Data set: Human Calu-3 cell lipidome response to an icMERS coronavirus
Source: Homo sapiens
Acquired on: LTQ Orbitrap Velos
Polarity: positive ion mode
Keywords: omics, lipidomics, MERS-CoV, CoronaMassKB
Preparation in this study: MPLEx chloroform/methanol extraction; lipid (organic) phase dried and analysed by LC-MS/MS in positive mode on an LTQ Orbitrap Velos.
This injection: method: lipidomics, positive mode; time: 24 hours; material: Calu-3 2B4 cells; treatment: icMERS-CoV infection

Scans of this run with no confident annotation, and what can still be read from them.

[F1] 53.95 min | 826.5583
93.069	86 "C7H9+"
95.085	204 "C7H11+"
97.101	84 "C7H13+"
102.055	137 "C4H8NO2+"
105.070	117 "C8H9+"
107.086	89 "C8H11+"
109.101	142 "C8H13+"
119.085	104 "C9H11+"
120.966	458
124.037	320
133.101	115 "C10H13+"
146.983	81
184.073	575 "C5H15NO4P+"
203.181	80
222.014	1000
341.305	524 "C21H41O3+"
605.551	431 "C39H73O4+"
627.533	292 "C41H71O4+"
C45H81NO10P+; most likely C45H80NO10P as [M+H]+. No structure assigned. Likely class: Glycerophospholipids. A better scan would help confirm this.
Candidates for C45H80NO10P [M+H]+, with the chance of each: CCCCCC=CCC=CCC=CCC=CCCCC(=O)OC(COC(=O)CCCCCCCCCCCCCCCCC)COP(=O)(O)OCCNCC(=O)O: 0.20 | something else: 0.80

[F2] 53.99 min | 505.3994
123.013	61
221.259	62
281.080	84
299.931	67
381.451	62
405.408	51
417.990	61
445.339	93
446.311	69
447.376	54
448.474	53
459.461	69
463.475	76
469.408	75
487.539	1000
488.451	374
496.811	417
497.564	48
Ion formula probably C30H53N2O4+. A better scan would help confirm this.

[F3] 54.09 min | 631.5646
93.070	75 "C7H9+"
95.085	544 "C7H11+"
97.065	88 "C6H9O+"
97.101	168 "C7H13+"
109.101	411 "C8H13+"
111.117	111 "C8H15+"
121.101	138 "C9H13+"
123.117	212 "C9H15+"
133.101	86 "C10H13+"
135.117	109 "C10H15+"
137.133	90 "C10H17+"
147.117	71 "C11H15+"
161.132	120 "C12H17+"
267.268	103 "C18H35O+"
273.257	109 "C20H33+"
341.305	997 "C21H41O3+"
395.315	97 "C24H43O4+"
631.566	1000 "C41H75O4+ (precursor)"
C41H75O4+; most likely C41H76O5 as [M+H-H2O]+. No structure assigned. Likely class: Glycerolipids.

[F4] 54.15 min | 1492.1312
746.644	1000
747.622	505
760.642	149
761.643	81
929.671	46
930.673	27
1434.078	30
Ion formula probably C82H161N2O16P2+. Another ion of the same compound would help confirm this. Much of the strong signal is not assigned to this ion.

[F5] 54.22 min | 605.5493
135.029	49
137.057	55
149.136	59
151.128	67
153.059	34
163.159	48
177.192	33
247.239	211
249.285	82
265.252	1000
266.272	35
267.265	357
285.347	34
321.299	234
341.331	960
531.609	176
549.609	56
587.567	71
Ion formula probably C39H73O4+.

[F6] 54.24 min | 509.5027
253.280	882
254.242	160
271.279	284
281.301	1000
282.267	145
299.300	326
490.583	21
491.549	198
Composition C32H65N2O2+; not identified further. A better scan would help confirm this. Much of the strong signal is not assigned to this ion.

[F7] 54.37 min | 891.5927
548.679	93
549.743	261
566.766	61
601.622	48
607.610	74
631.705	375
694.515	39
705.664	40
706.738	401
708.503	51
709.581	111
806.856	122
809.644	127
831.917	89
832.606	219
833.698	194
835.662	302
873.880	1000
Ion formula probably C47H88O13P+. Another ion of the same compound would help confirm this. Much of the strong signal is not assigned to this ion.

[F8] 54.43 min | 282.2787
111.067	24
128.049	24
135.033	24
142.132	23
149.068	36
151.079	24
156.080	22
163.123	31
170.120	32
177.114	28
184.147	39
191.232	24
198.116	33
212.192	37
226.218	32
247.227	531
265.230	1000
Ion formula probably C18H36NO+. A better scan would help confirm this. Much of the strong signal is not assigned to this ion.

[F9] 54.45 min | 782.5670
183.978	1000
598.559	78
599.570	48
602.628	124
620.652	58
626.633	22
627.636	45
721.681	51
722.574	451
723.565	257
Ion formula probably C44H81NO8P+. A better scan would help confirm this.

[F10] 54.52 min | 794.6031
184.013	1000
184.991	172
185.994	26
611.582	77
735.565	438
Ion formula probably C46H85NO7P+. A better scan would help confirm this.

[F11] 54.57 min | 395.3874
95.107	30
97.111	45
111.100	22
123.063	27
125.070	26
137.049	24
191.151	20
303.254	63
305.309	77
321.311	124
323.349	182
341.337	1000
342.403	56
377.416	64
Ion formula probably C26H51O2+. A better scan would help confirm this. Much of the strong signal is not assigned to this ion.

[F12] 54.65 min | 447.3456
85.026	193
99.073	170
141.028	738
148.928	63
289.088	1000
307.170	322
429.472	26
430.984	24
Ion formula probably C28H47O4+. A better scan would help confirm this. Much of the strong signal is not assigned to this ion.

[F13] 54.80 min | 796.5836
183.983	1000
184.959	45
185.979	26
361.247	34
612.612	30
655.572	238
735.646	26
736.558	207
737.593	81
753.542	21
Ion formula probably C45H83NO8P+. Much of the strong signal is not assigned to this ion.

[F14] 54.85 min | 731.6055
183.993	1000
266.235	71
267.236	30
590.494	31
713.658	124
Ion formula probably C41H84N2O6P+. A better scan would help confirm this.

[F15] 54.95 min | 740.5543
146.982	180 "C2H5NaO4P+"
184.074	67
535.509	309
557.491	143
681.482	1000 "C37H71NaO7P+ (C3H9N lost)"
740.557	290 "C40H80NNaO7P+ (precursor)"
Tentatively the lipid PC O-32:1 (C40H80NO7P, [M+Na]+).

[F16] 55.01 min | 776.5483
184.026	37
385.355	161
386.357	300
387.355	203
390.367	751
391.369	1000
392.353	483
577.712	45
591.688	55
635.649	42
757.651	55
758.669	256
Ion formula probably C45H77NO7P+. The selected precursor is its M+2 isotope peak.

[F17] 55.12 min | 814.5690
91.054	31
93.070	40 "C7H9+"
95.085	77 "C7H11+"
97.065	31
107.085	40 "C8H11+"
109.101	48 "C8H13+"
119.085	28
121.101	56 "C9H13+"
125.000	25
135.117	36
146.982	1000 "C2H5NaO4P+"
184.073	419
185.077	86
186.078	59
207.998	40 "C3H8NNaO6P+"
279.268	167 "C19H35O+"
631.506	135
755.497	90 "C43H73NaO7P+ (C3H9N lost)"
Probably PC O-38:6, C46H82NO7P, as [M+Na]+.

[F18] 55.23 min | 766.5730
184.029	1000 "C8H9O3P+•"
480.436	26
526.399	109
625.590	220 "C43H77O2+"
706.637	47
707.607	238
Tentatively the lipid PC 36:3 (C44H82NO8P, [M+H-H2O]+). A better scan would help confirm this.

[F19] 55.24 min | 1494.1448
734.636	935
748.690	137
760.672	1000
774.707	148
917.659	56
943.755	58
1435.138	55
Ion formula probably C80H164N2NaO16P2+. Another ion of the same compound would help confirm this. Much of the strong signal is not assigned to this ion.

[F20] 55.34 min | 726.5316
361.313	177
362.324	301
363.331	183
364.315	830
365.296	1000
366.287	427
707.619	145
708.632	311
Ion formula probably C41H75NO7P+. The selected precursor is its M+2 isotope peak.

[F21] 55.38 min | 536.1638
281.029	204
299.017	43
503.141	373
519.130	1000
Reads as siloxane background ion. A better scan would help confirm this.

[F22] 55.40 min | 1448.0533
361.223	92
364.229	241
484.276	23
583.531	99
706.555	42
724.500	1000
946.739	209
Ion formula probably C82H149N2O14P2+. Another ion of the same compound would help confirm this. Much of the strong signal is not assigned to this ion.

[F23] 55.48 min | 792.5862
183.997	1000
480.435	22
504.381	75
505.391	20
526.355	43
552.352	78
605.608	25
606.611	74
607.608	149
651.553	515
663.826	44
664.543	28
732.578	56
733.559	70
Ion formula probably C46H83NO7P+. A better scan would help confirm this. Much of the strong signal is not assigned to this ion.

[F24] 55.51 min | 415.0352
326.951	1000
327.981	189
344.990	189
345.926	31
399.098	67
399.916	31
Reads as inorganic or metal-containing ion. A better scan would help confirm this.

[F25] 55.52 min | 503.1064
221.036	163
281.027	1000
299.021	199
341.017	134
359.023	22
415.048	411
Reads as siloxane background ion. A better scan would help confirm this.
